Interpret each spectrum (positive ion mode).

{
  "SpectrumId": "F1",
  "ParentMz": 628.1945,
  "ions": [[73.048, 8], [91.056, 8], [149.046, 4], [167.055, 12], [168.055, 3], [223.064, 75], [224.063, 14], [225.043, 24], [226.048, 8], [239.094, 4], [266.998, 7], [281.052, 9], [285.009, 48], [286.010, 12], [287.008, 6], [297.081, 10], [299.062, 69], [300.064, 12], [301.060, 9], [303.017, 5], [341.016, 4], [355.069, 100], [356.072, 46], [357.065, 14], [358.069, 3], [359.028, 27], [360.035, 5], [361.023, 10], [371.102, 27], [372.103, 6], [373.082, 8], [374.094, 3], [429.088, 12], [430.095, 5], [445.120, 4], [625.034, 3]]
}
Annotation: Likely siloxane background ion. Retention 9.2 min.

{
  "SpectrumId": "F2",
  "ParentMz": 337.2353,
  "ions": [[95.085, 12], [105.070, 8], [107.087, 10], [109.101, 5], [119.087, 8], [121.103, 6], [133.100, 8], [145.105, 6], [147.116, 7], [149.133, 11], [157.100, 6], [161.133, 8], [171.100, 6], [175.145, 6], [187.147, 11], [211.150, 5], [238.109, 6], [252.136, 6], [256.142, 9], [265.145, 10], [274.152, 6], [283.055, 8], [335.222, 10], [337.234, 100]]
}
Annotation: Ion formula probably C18H34NaO4+. Retention 5.8 min.

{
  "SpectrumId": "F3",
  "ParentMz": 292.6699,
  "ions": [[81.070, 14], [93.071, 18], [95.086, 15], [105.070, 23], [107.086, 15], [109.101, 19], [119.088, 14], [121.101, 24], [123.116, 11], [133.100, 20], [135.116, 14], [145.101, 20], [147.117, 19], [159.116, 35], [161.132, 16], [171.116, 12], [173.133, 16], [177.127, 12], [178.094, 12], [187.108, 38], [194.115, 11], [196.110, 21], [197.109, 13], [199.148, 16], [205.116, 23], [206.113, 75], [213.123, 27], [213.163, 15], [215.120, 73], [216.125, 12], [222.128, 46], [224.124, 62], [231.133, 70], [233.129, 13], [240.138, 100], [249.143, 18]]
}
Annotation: Low-mass fragments fit 81.070 C6H9+. Retention 5.9 min.

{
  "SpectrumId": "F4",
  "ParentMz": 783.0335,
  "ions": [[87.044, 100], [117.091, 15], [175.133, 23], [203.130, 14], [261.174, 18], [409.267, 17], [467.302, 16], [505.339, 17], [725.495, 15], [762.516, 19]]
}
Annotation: Low-mass fragments fit 117.091 C6H13O2+, 87.044 C4H7O2+. Retention 10.1 min.

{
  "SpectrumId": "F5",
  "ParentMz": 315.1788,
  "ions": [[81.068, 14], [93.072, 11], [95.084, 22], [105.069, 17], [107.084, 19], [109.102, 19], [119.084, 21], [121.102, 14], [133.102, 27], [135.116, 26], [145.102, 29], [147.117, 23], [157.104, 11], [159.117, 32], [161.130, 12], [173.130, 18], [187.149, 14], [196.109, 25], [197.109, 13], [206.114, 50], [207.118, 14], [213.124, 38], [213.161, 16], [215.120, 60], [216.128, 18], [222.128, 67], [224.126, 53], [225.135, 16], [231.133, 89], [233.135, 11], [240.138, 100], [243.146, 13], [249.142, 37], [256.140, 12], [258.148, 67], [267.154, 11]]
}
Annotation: Mass differences fit C6H12O6 to 135.116. Low-mass fragments fit 159.117 C12H15+, 147.117 C11H15+, 135.116 C10H15+, 133.102 C10H13+. Retention 5.8 min.

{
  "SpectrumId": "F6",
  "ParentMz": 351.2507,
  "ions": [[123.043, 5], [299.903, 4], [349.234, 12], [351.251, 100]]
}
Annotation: Ion formula C19H36NaO4+; adduct and structure open. Another ion of the same compound would help confirm this. Retention 6.7 min.

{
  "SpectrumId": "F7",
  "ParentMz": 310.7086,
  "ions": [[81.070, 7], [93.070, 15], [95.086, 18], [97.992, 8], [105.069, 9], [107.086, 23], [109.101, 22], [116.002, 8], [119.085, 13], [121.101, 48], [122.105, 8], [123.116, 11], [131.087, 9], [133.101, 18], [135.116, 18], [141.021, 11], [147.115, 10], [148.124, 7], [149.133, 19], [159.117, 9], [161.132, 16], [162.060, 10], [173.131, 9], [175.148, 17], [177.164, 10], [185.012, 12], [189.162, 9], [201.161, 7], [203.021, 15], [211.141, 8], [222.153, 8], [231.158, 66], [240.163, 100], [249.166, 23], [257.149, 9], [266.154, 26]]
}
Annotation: Low-mass fragments fit 109.101 C8H13+, 107.086 C8H11+, 95.086 C7H11+, 93.070 C7H9+, 81.070 C6H9+. Retention 7.5 min.

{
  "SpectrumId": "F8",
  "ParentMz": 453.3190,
  "ions": [[115.037, 14, "C3H8NaO3+"], [119.085, 3, "C9H11+"], [137.063, 2], [147.117, 3, "C11H15+"], [149.013, 3], [149.137, 2], [175.149, 2, "C13H19+"], [189.124, 2, "C11H18NaO+"], [198.128, 3], [235.148, 2], [337.207, 2], [355.217, 2], [361.274, 3, "C23H37O3+ (CH9NaO3 lost)"], [368.874, 2], [453.319, 100, "C24H46NaO6+ precursor"]]
}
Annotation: Ion C24H46NaO6+, likely [M+Na]+ of C24H46O6; structure open. Retention 7.0 min.

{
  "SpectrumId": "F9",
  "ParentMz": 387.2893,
  "ions": [[81.070, 15, "C6H9+"], [93.070, 18, "C7H9+"], [95.085, 30, "C7H11+"], [105.070, 27, "C8H9+"], [107.086, 23, "C8H11+"], [109.102, 23, "C8H13+"], [115.075, 18, "C6H11O2+"], [119.086, 42, "C9H11+"], [121.101, 31, "C9H13+"], [131.086, 24, "C10H11+"], [133.101, 54, "C10H13+"], [135.117, 43, "C10H15+"], [145.101, 37, "C11H13+"], [147.117, 79, "C11H15+"], [149.132, 37, "C11H17+"], [159.117, 100, "C12H15+"], [161.132, 73, "C12H17+"], [163.112, 17, "C11H15O+"], [171.116, 16, "C13H15+"], [173.132, 39, "C13H17+"], [175.112, 19, "C12H15O+"], [175.148, 22, "C13H19+"], [177.128, 28, "C12H17O+"], [185.132, 29, "C14H17+"], [187.148, 21, "C14H19+"], [199.148, 38, "C15H19+ (C10H20O3 lost)"], [207.137, 15, "C13H19O2+ (C12H20O lost)"], [213.164, 48, "C16H21+ (C9H18O3 lost)"], [215.179, 14, "C16H23+ (C9H16O3 lost)"], [254.202, 15, "C19H26+•"], [255.211, 14, "C19H27+ (C6H12O3 lost)"], [337.253, 31, "C24H33O+ (CH6O2 lost)"], [353.199, 19], [369.279, 81, "C25H37O2+ (H2O lost)"], [370.288, 19, "C25H38O2+•"], [371.212, 19]]
}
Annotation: Likely COC(=O)CCC(C)C1CCC2C3C(O)C(O)C4CC(O)CCC4(C)C3CCC12C or a close isomer (C25H42O5, [M+H-2H2O]+). Class: Steroids and steroid derivatives. Retention 5.8 min.
Candidates, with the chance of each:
- 23% COC(=O)CCC(C)C1CCC2C3C(O)C(O)C4CC(O)CCC4(C)C3CCC12C as [M+H-2H2O]+
- 8% COC(=O)CCC(C)C1CCC2C3C(O)CC4(O)CC(O)CCC4(C)C3CCC12C as [M+H-2H2O]+
- 4% COC(=O)CCC(C)C1CCC2C3CC(=O)C4CC(O)CCC4(C)C3CCC12C as [M+H-H2O]+
- 65% other

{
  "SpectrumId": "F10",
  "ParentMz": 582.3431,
  "ions": [[109.100, 5], [146.059, 100, "C9H8NO+"], [147.063, 10], [174.055, 63, "C10H8NO2+"], [175.057, 12], [192.065, 91, "C10H10NO3+"], [193.068, 20], [245.151, 6], [247.168, 4], [252.269, 6, "C17H34N+"], [313.217, 4], [355.203, 6], [355.262, 66, "C24H35O2+"], [356.265, 21], [357.262, 4], [479.279, 6, "C30H39O5+ (C4H9NO2 lost)"], [497.290, 17, "C30H41O6+ (C4H7NO lost)"], [498.301, 7, "C33H40NO3+ (CH8O4 lost)"], [515.304, 30, "C33H41NO4+•"], [516.303, 6], [533.315, 22, "C33H43NO5+•"], [534.322, 11, "C33H44NO5+ (CH4O2 lost)"], [543.303, 5], [561.231, 5], [561.309, 10], [563.316, 6], [579.324, 4]]
}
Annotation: Ion C34H48NO7+, likely [M+H]+ of C34H47NO7; structure open. A better scan would help confirm this. Retention 6.4 min.
Candidates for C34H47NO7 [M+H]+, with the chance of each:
- 18% CC(CCC(=O)O)C1CCC2C3C(O)CC4CC(OC(=O)CC5C(=O)Nc6ccccc65)CCC4(C)C3CC(O)C12C (in silico)
- 82% other

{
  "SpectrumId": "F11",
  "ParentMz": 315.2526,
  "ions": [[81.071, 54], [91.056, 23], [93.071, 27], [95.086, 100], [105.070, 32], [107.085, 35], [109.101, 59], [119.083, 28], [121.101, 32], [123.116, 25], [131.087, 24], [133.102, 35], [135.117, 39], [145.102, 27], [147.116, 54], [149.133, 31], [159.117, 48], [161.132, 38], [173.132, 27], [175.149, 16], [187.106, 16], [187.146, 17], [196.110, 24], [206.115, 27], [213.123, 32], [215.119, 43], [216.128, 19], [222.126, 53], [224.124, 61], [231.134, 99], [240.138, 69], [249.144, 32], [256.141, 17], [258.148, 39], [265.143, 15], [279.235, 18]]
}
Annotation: A weak lead: FA 18:1;O2, C18H34O4, [M+H]+. Retention 5.8 min.

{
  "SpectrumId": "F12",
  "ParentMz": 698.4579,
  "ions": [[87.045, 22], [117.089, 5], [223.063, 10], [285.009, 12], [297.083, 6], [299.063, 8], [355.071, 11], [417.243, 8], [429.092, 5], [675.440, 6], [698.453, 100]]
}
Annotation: Likely siloxane background ion. Retention 9.7 min.

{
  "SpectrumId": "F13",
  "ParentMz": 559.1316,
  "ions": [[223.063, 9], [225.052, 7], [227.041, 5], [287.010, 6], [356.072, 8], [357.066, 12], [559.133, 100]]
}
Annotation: Likely siloxane background ion. A better scan would help confirm this. Retention 8.6 min.

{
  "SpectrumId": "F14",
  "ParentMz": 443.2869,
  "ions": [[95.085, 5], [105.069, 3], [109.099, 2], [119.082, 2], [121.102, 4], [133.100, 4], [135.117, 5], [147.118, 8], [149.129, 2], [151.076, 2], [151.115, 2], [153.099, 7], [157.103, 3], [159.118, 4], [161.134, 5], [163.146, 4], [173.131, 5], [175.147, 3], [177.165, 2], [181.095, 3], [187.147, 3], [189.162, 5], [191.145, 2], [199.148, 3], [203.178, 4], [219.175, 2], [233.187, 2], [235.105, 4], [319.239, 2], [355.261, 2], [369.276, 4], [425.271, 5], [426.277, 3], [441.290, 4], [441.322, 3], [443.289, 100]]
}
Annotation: Low-mass fragments fit 151.076 C9H11O2+, 149.129 C6H17N2O2+, 135.117 C10H15+, 121.102 C9H13+, 119.082 C4H11N2O2+, 105.069 C8H9+, 95.085 C7H11+. Retention 5.9 min.

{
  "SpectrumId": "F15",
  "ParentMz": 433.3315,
  "ions": [[85.066, 2], [95.086, 3], [107.086, 5, "C8H11+"], [109.102, 3], [113.057, 3], [121.069, 2], [121.101, 7, "C9H13+"], [133.101, 5, "C10H13+"], [135.116, 4, "C10H15+"], [145.099, 4], [147.118, 11, "C11H15+"], [148.118, 4], [149.131, 3], [159.116, 9], [161.134, 16], [162.135, 4], [173.133, 9, "C13H17+"], [175.151, 2], [185.132, 3], [213.167, 3], [255.170, 4], [255.210, 100, "C19H27+ (C8H18O4 lost)"], [256.214, 22], [273.162, 2], [273.220, 80, "C19H29O+ (C8H16O3 lost)"], [274.223, 17], [275.221, 2], [357.279, 4, "C24H37O2+ (C3H8O2 lost)"], [397.313, 3], [415.320, 20, "C27H43O3+ (H2O lost)"], [416.323, 4], [430.364, 2], [433.333, 8, "C27H45O4+ precursor"]]
}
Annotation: Tentatively Barbourgenin, CC1C2C(CC3C4CCC5CC(O)CCC5(C)C4CCC32C)OC12CCC(CO)CO2 or a related isomer (C27H44O4, [M+H]+). Retention 7.3 min.

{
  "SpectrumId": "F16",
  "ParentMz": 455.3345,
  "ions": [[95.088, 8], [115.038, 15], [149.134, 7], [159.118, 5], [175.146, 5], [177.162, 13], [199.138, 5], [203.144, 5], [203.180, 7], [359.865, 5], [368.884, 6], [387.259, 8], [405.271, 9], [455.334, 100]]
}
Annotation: Ion formula C24H48NaO6+; adduct and structure open. A better scan would help confirm this. Retention 7.5 min.

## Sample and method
Sample origin: Mus musculus
Instrument: maXis
Preparation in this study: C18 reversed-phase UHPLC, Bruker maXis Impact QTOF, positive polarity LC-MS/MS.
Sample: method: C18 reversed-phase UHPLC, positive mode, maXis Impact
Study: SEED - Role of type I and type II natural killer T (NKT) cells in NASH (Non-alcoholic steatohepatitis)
